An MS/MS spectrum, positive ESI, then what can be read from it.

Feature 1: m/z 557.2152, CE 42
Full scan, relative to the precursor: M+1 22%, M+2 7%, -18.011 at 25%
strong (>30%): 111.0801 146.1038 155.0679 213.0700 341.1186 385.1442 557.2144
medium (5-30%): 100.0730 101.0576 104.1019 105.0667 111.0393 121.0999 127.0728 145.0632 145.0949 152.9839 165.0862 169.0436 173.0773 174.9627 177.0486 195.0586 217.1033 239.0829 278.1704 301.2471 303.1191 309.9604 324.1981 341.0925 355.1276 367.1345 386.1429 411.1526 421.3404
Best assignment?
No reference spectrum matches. Tentative formulas, best first: C24H38N4O7PS+, score 0.12. By mass alone: 145.0949 C6H13N2O2+, 121.0999 C9H13+, 111.0801 C7H11O+. It comes off at 454 s.

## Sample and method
Sample origin: Homo sapiens
Mass spectrometer: Agilent 6550 QTOF
Material: follicular fluid
Method: RPLC positive mode
Sample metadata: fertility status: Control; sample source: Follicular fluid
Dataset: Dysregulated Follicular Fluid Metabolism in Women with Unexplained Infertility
